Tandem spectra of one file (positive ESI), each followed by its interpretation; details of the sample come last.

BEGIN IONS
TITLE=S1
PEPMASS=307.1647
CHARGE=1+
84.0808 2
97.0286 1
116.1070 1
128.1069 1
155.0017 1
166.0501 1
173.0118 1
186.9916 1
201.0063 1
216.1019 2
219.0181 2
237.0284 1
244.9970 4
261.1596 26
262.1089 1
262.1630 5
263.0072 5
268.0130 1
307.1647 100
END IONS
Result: Reads as calcium adduct ion (CaC10H27N4O4+). It comes off at 42 s.

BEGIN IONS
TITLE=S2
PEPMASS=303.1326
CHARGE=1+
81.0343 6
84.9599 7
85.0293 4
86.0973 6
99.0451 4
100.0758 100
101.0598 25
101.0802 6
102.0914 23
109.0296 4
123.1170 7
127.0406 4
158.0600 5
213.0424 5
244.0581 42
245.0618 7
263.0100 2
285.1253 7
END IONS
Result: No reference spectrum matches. No formula scored well. Losses from the precursor: C3H9N to 244.0581. Small ions: 123.1170 C9H15+, 102.0914 C5H12NO+, 101.0598 C5H9O2+, 100.0758 C5H10NO+, 81.0343 C5H5O+. It comes off at 44 s.

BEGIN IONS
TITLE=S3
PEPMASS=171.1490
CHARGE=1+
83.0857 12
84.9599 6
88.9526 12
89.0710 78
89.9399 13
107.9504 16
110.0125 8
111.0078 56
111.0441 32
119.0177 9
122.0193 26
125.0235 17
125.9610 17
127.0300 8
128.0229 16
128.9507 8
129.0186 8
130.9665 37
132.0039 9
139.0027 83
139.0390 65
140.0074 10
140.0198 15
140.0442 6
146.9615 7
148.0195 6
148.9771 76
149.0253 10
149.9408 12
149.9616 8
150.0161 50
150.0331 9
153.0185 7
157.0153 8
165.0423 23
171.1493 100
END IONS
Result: Best ion formula, uncertain: C9H19N2O+. The call may need more than this one scan. Some main peaks are unassigned, so the spectrum may be mixed. It comes off at 40 s.

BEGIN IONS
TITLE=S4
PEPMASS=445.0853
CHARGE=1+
86.0973 3
109.0297 2
161.0211 38 C7H6NaO3+
162.0263 4
234.0163 5
234.0374 100 C9H9NNaO5+
235.0410 13
298.0289 2
END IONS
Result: Best ion formula, uncertain: C18H18N2NaO10+. It comes off at 39 s.

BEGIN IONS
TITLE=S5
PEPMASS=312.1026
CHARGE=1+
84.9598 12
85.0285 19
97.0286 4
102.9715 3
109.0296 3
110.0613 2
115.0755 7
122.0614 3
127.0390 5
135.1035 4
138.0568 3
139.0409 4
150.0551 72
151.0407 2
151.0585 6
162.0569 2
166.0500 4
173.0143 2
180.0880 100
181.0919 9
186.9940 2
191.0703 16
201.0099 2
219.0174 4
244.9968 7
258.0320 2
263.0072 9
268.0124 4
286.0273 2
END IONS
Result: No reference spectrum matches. No formula scored well. Small ions: 115.0755 C6H11O2+, 85.0285 C4H5O2+. It comes off at 39 s.

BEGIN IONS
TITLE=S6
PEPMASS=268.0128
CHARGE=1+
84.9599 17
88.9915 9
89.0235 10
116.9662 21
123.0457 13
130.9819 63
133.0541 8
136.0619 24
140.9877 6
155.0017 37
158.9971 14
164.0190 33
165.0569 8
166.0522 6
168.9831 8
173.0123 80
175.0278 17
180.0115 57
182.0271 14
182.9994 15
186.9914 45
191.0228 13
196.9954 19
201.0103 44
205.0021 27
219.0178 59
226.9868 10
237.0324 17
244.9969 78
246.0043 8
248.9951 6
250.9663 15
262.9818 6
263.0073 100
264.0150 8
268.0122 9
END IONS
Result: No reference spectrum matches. No formula scored well. Small ions: 89.0235 C3H5O3+. It comes off at 39 s.

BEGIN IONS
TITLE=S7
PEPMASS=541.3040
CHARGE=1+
84.0817 12 C5H10N+
85.0294 3
98.0966 16 C6H12N+
100.0767 10 C5H10NO+
110.0608 3
110.0979 3
112.1131 4
119.0501 4
129.1396 3
132.1032 2
138.0549 18 C7H8NO2+
139.0390 24 C7H7O3+
155.1181 25 C8H15N2O+
166.0520 14 C11H6N2+•
166.0737 6
168.0295 20 C7H6NO4+
169.1349 2
175.0412 11
176.0476 3
212.1787 3
214.1950 10
229.2061 14
281.0803 25 C17H13O4+
282.0874 5 C15H12N3O3+
295.0960 37 C18H15O4+
296.1021 4
321.0795 5
373.0461 3
449.2143 3
494.2738 5
495.2759 3
506.2747 4
523.2921 100 C29H39N4O5+ loss of H2O
524.2953 35
525.3020 3
541.3011 48 C29H41N4O6+ precursor
END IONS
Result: C29H41N4O6+; most likely C29H40N4O6 as [M+H]+. No structure assigned. It comes off at 39 s.

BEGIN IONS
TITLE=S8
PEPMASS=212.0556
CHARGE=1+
95.0492 3
98.9754 7
110.0602 55 C6H8NO+
111.0442 35 C6H7O2+
112.0475 3
116.9860 4
122.0601 2
123.0442 3
134.9966 2
136.0394 6 C7H6NO2+ loss of C2H4O3
138.0551 80 C7H8NO2+ loss of C2H2O3
139.0391 100 C7H7O3+ loss of C2H3NO2
140.0424 9
151.0268 2
156.0656 2
158.9966 9
164.0343 22 C8H6NO3+ loss of CH4O2
166.0501 30 C8H8NO3+ loss of CH2O2
167.0535 3
167.0706 3
177.0073 6
END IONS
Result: Likely DIMBOA, COc1ccc2c(c1)OC(O)C(=O)N2O (C9H9NO5, [M+H]+). It comes off at 41 s.
Possible structures for C9H9NO5 [M+H]+ (probability): DIMBOA, COc1ccc2c(c1)OC(O)C(=O)N2O (0.74); 2,5-dihydroxy-7-methoxy-4H-1,4-benzoxazin-3-one, COc1cc(O)c2c(c1)OC(O)C(=O)N2 (0.03); none of these (0.23)

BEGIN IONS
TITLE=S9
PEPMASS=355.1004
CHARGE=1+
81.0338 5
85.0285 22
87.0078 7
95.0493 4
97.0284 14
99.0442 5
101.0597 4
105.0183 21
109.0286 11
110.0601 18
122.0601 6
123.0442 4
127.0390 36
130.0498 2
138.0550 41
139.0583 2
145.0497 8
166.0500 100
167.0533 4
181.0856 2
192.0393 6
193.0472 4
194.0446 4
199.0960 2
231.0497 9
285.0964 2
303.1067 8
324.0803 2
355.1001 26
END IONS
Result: C14H20NaO9+; most likely C14H20O9 as [M+Na]+. No structure assigned. Some main peaks are unassigned, so the spectrum may be mixed. It comes off at 40 s.

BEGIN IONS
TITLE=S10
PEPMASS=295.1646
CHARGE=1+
84.9598 2
86.0965 100 C5H12N+
87.0998 7
107.0492 4
132.1019 6 C6H14NO2+
136.0757 3
158.9964 4
162.0914 6 C10H12NO+
186.9914 4
190.0862 4 C11H12NO2+
205.0021 2
208.0969 3
249.1598 4
295.1647 94 C15H23N2O4+ precursor
END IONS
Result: [M+H]+ of C15H22N2O4; a weak lead is Ile-Tyr, CCC(C)C(N)C(=O)NC(Cc1ccc(O)cc1)C(=O)O or something close to it. Class: Carboxylic acids and derivatives. It comes off at 41 s.
Possible structures for C15H22N2O4 [M+H]+ (probability): H-Leu-Tyr-OH, CC(C)CC(N)C(=O)NC(Cc1ccc(O)cc1)C(=O)O (0.15); Ile-Tyr, CCC(C)C(N)C(=O)NC(Cc1ccc(O)cc1)C(=O)O (0.05); none of these (0.80)

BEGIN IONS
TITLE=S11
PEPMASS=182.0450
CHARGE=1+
81.0336 2
90.9477 4
103.0755 3
108.0444 2
113.9638 40
126.0551 2
131.9743 18
136.0394 84 C7H6NO2+ loss of CH2O2
137.0430 8
137.0592 3
141.9587 9
159.9693 11
164.0343 100 C8H6NO3+ loss of H2O
165.0379 12
166.0503 4
182.0451 6 C8H8NO4+ precursor
END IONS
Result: Likely DIBOA, O=C1C(O)Oc2ccccc2N1O or a close isomer (C8H7NO4, [M+H]+). It comes off at 42 s.
Possible structures for C8H7NO4 [M+H]+ (probability): DIBOA, O=C1C(O)Oc2ccccc2N1O (0.47); O=C1Nc2ccc(O)cc2OC1O (0.04); none of these (0.49)

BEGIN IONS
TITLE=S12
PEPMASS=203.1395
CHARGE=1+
84.9598 2
86.0966 100 C5H12N+
87.0999 7
129.1384 2
139.9823 5
147.0441 28
150.0316 4
163.9402 2
164.0343 2
203.1394 2 C9H19N2O3+ precursor
END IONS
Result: C9H19N2O3+; most likely C9H18N2O3 as [M+H]+. No structure assigned. Class: Carboxylic acids and derivatives. It comes off at 43 s.
Possible structures for C9H18N2O3 [M+H]+ (probability): Leu-ala, CC(C)CC(N)C(=O)NC(C)C(=O)O (0.36); Ala-Ile, CCC(C)C(NC(=O)C(C)N)C(=O)O (0.27); Ala-Leu, CC(C)CC(NC(=O)C(C)N)C(=O)O (0.13); none of these (0.24)

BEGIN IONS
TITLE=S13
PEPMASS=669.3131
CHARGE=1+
84.0809 19 C5H10N+
98.0965 100 C6H12N+
99.0998 6
100.0757 35 C5H10NO+
110.0964 7 C7H12N+
112.1120 21 C7H14N+
113.0710 5 C5H9N2O+
129.1387 23 C7H17N2+
155.1180 33 C8H15N2O+
156.1232 3
169.1336 10 C9H17N2O+
171.1494 11 C9H19N2O+
200.1759 7 C10H22N3O+
212.1794 5
214.1915 47 C11H24N3O+
215.1955 8
225.0947 3
229.2022 13 C11H25N4O+
251.0700 11 C16H11O3+
252.0770 3
253.0899 3
265.0851 16
322.1479 4
464.2617 3
493.2800 20
494.2808 6
595.2371 3
669.3132 94 C34H45N4O10+ precursor
END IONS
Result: C34H45N4O10+; most likely C34H44N4O10 as [M+H]+. No structure assigned. It comes off at 42 s.

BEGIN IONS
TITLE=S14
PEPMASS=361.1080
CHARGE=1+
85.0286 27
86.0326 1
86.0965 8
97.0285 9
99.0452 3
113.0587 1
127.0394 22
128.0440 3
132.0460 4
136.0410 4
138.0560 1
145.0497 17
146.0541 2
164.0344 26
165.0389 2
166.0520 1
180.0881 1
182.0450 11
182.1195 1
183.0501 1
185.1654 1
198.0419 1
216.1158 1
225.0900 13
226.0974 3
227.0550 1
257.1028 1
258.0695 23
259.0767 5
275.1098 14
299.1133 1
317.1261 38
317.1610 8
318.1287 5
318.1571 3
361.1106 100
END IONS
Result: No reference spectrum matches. No formula scored well. Small ions: 145.0497 C6H9O4+, 127.0394 C6H7O3+, 97.0285 C5H5O2+, 86.0965 C5H12N+, 85.0286 C4H5O2+. It comes off at 38 s.

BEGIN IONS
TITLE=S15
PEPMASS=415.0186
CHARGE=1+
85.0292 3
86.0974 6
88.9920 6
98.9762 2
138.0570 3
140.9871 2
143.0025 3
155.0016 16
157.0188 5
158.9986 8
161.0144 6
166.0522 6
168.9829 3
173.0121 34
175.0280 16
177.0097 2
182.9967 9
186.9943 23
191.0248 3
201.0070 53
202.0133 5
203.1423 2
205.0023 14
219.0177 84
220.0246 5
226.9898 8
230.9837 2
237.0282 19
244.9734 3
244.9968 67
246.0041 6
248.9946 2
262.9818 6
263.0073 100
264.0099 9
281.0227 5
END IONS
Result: Likely metal adduct ion. It comes off at 41 s.

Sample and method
Source: Zea mays
Mass spectrometer: Q-Exactive
Preparation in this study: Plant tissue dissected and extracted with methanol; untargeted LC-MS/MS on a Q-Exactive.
Run details: extract: methanol; material: corn plant tissue; treatment: untreated control
Title: Corn-Bacillus Interaction V
